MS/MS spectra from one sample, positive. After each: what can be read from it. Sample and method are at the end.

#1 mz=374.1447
strong (>30%): 145.029 [C9H5O2+] 177.055 [C10H9O3+] 195.065 [C10H11O4+]
medium (5-30%): 84.081 85.029 [C4H5O2+] 86.097 89.039 [C7H5+] 117.034 [C8H5O+] 149.060 [C9H9O2+]
weak (<5%): 56.050 61.029 69.034 [C4H5O+] 70.066 72.082 81.034 84.045 97.029 [C5H5O2+] 104.053 120.081 127.039 129.103 133.032 145.050 150.058 163.039 180.087 202.058
-> [M+NH4]+ of C16H20O9; a weak lead is COc1cc(C=CC(=O)O)ccc1OC1OC(CO)C(O)C(O)C1O or something close to it. Likely class: Organooxygen compounds. Estimated probability 0.59. Collision energy 27.5.
Chance of each structure for C16H20O9 [M+NH4]+: COc1cc(C=CC(=O)O)ccc1OC1OC(CO)C(O)C(O)C1O: 0.59; Feruloyl Hexoside, COc1cc(C=CC(=O)OC2OC(CO)C(O)C(O)C2O)ccc1O: 0.12; none of these: 0.29

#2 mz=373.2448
strong (>30%): 83.061 [C4H7N2+] 84.045 [C4H6NO+] 86.097 [C5H12N+] 132.102 [C6H14NO2+]
medium (5-30%): 70.066 [C4H8N+] 72.082 [C4H10N+] 84.081 [C5H10N+] 101.072 [C4H9N2O+] 129.066 [C5H9N2O2+] 152.107 [C9H14NO+] 196.145 [C10H18N3O+] 197.129 [C10H17N2O2+] 201.055 [C12H9O3+] 214.155 [C10H20N3O2+] 224.140 [C11H18N3O2+] 225.124 [C11H17N2O3+] 242.150 [C11H20N3O3+] 355.234 [C17H31N4O4+ (loss of H2O)]
weak (<5%): 56.050 69.071 [C5H9+] 113.071 120.081 129.103 [C6H13N2O+] 137.060 [C8H9O2+] 141.066 169.134 215.140 243.133 325.109
-> [M+H]+ of C17H32N4O5; a weak lead is Gln-Leu-Ile, CCC(C)C(NC(=O)C(CC(C)C)NC(=O)C(N)CCC(N)=O)C(=O)O or something close to it. Estimated probability 0.52. Collision energy 27.5.
Chance of each structure for C17H32N4O5 [M+H]+: Gln-Ile-Leu, CCC(C)C(NC(=O)C(N)CCC(N)=O)C(=O)NC(CC(C)C)C(=O)O: 0.08; Gln-Leu-Ile, CCC(C)C(NC(=O)C(CC(C)C)NC(=O)C(N)CCC(N)=O)C(=O)O: 0.05; Gln-Leu-Leu, CC(C)CC(NC(=O)C(CC(C)C)NC(=O)C(N)CCC(N)=O)C(=O)O: 0.05; none of these: 0.82

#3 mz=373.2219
strong (>30%): 95.086 [C7H11+] 109.102 [C8H13+] 119.086 [C9H11+] 135.117 [C10H15+] 175.148 [C13H19+] 193.159 [C13H21O+] 211.169 [C13H23O2+]
medium (5-30%): 55.055 [C4H7+] 67.055 [C5H7+] 69.071 [C5H9+] 70.066 70.883 81.071 [C6H9+] 83.050 [C5H7O+] 85.029 [C4H5O2+] 86.097 93.070 [C7H9+] 104.051 107.086 [C8H11+] 109.065 [C7H9O+] 121.101 [C9H13+] 123.081 [C8H11O+] 123.117 [C9H15+] 133.102 [C10H13+] 134.106 137.096 [C9H13O+] 166.825
-> C19H33O7+; most likely C19H32O7 as [M+H]+. No structure assigned. Likely class: Fatty Acyls. Estimated probability 0.95. Collision energy 27.5.
Chance of each structure for C19H32O7 [M+H]+: CC1=CC(=O)CC(C)(C)C1CCC(C)OC1OC(CO)C(O)C(O)C1O: 0.12; none of these: 0.88

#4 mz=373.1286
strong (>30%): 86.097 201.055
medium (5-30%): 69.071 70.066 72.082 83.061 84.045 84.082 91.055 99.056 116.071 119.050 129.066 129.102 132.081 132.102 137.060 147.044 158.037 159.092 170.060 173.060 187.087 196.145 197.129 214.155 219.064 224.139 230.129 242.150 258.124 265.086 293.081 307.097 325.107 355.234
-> Small ions: 159.092 C10H11N2+, 137.060 C8H9O2+, 132.102 C6H14NO2+, 132.081 C9H10N+, 129.102 C6H13N2O+, 129.066 C5H9N2O2+, 116.071 C5H10NO2+, 99.056 C4H7N2O+, 91.055 C7H7+. Collision energy 27.5.

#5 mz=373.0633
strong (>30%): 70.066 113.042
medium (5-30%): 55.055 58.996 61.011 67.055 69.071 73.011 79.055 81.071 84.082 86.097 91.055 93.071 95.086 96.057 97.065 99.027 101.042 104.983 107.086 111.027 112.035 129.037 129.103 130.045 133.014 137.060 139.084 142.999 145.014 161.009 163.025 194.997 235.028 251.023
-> Small ions: 137.060 C8H9O2+, 129.103 C6H13N2O+, 107.086 C8H11+, 97.065 C6H9O+, 95.086 C7H11+, 91.055 C7H7+. Collision energy 27.5.

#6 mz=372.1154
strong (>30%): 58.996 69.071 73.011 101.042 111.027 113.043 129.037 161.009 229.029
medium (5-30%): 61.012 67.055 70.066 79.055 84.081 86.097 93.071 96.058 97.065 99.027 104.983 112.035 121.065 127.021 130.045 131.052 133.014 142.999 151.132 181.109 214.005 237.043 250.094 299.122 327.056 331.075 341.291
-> Small ions: 121.065 C8H9O+, 97.065 C6H9O+, 86.097 C5H12N+. Collision energy 27.5.

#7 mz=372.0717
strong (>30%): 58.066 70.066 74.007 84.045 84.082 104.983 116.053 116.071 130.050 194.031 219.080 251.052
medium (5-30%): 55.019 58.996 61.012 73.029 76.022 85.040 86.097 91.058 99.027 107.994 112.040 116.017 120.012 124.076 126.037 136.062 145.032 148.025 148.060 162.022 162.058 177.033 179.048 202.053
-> Small ions: 148.060 C5H10NO4+, 136.062 C5H6N5+, 130.050 C5H8NO3+, 124.076 C7H10NO+, 116.071 C5H10NO2+, 112.040 C5H6NO2+, 85.040 C3H5N2O+. Possible markers: 136.062 (protonated adenine). Collision energy 27.5.

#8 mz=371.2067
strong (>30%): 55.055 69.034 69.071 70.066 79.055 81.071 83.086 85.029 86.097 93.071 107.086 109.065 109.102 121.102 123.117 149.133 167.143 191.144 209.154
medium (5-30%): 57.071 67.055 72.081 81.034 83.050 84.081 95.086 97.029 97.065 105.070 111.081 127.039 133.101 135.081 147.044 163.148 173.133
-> Neutral losses: C6H10O5 to 209.154, C6H12O6 to 191.144. Small ions: 173.133 C13H17+, 167.143 C11H19O+, 163.148 C12H19+, 149.133 C11H17+, 135.081 C9H11O+, 133.101 C10H13+, 127.039 C6H7O3+, 123.117 C9H15+, 121.102 C9H13+, 109.102 C8H13+, 109.065 C7H9O+, 107.086 C8H11+, 105.070 C8H9+, 97.065 C6H9O+, 97.029 C5H5O2+, 86.097 C5H12N+, 84.081 C5H10N+. Possible markers: 86.097 (leucine or isoleucine immonium), 84.081 (lysine or pipecolate immonium). Collision energy 27.5.

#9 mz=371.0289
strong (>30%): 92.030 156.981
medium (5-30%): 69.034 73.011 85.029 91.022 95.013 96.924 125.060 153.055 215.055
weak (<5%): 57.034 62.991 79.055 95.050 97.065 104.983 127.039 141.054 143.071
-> Small ions: 153.055 C8H9O3+, 125.060 C7H9O2+, 95.013 C5H3O2+. Collision energy 27.5.

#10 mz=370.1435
strong (>30%): 113.071 [C5H9N2O+] 136.076 [C8H10NO+] 161.075 [C6H13N2OS+]
medium (5-30%): 56.050 [C3H6N+] 61.012 [C2H5S+] 68.050 [C4H6N+] 70.066 [C4H8N+] 84.081 [C5H10N+] 86.097 [C5H12N+] 96.045 [C5H6NO+] 104.053 [C4H10NS+] 110.072 [C5H8N3+] 119.050 [C8H7O+] 123.044 [C7H7O2+] 165.055 [C9H9O3+] 182.081 [C9H12NO3+] 189.070
weak (<5%): 69.953 72.082 [C4H10N+] 74.061 84.045 [C4H6NO+] 91.054 120.081 129.103 [C6H13N2O+] 141.066 147.044 370.147 [precursor]
-> Ion formula probably C16H24N3O5S+. Estimated probability 0.83. Collision energy 27.5.

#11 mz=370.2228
strong (>30%): 69.034 [C4H5O+] 85.029 [C4H5O2+] 150.128 [C10H16N+] 190.159 [C13H20N+] 370.223 [precursor]
medium (5-30%): 61.029 [C2H5O2+] 70.066 [C4H8N+] 72.082 [C4H10N+] 81.034 [C5H5O+] 84.081 [C5H10N+] 86.097 [C5H12N+] 87.045 [C4H7O2+] 97.029 [C5H5O2+] 99.045 [C5H7O2+] 108.081 [C7H10N+] 109.029 [C6H5O2+] 110.072 119.086 [C9H11+] 120.081 [C8H10N+] 127.039 [C6H7O3+] 129.102 145.050 [C6H9O4+] 147.117 [C11H15+] 160.113 [C11H14N+] 164.144 [C11H18N+] 192.175 [C13H22N+] 326.197 [C17H28NO5+ (loss of C2H4O)]
weak (<5%): 57.034 [C3H5O+] 71.050 [C4H7O+] 73.029 [C3H5O2+] 84.045 [C4H6NO+] 91.040 [C3H7O3+] 133.101 [C10H13+] 208.170 [C13H22NO+] 244.038 245.041
-> Ion formula probably C19H32NO6+. Estimated probability 0.57. Collision energy 27.5.

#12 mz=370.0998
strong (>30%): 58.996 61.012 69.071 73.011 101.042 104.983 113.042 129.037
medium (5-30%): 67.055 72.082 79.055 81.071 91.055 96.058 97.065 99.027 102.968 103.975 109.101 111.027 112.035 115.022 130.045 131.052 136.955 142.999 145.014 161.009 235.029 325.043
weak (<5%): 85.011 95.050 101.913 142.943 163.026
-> Small ions: 109.101 C8H13+, 97.065 C6H9O+. Collision energy 27.5.

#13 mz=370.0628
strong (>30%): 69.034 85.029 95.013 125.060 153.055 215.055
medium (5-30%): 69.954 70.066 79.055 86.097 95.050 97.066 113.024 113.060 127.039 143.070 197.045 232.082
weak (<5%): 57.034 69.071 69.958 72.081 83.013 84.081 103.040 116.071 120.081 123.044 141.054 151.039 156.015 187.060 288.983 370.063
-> Small ions: 153.055 C8H9O3+, 143.070 C7H11O3+, 127.039 C6H7O3+, 125.060 C7H9O2+, 113.060 C6H9O2+, 113.024 C5H5O3+, 95.013 C5H3O2+, 86.097 C5H12N+. Tentative formulas, best first: C12H20NO8S2+ (69% of fragment height). Collision energy 27.5.

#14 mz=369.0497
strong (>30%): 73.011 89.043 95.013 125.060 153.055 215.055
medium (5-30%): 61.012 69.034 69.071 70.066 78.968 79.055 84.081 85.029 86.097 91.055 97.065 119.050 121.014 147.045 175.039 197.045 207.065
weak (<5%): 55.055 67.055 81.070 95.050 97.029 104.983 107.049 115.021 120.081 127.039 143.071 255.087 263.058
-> Small ions: 153.055 C8H9O3+, 125.060 C7H9O2+, 97.065 C6H9O+, 95.013 C5H3O2+, 91.055 C7H7+, 86.097 C5H12N+, 84.081 C5H10N+. Collision energy 27.5.

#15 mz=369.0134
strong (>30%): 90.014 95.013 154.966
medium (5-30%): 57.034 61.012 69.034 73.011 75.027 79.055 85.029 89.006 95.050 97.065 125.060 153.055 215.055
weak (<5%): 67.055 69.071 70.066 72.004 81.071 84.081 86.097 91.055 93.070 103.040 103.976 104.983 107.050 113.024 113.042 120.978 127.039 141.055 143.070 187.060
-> Small ions: 153.055 C8H9O3+, 125.060 C7H9O2+, 95.013 C5H3O2+. Collision energy 27.5.

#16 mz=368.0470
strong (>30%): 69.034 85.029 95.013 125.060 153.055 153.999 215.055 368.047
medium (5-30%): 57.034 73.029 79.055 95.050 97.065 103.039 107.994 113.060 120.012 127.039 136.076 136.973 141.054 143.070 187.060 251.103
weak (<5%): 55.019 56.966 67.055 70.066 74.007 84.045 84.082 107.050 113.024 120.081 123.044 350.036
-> Small ions: 153.055 C8H9O3+, 143.070 C7H11O3+, 141.054 C7H9O3+, 136.076 C8H10NO+, 127.039 C6H7O3+, 125.060 C7H9O2+, 113.060 C6H9O2+, 103.039 C4H7O3+, 95.013 C5H3O2+. Tentative formulas, best first: C12H18NO8S2+ (68% of fragment height). Collision energy 27.5.

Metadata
Organism listed for the study: Allium macrostemon
Acquired on: Q Exactive
Dataset: Reference metabolome of Allium macrostemon, several tissues, redundant spectra removed
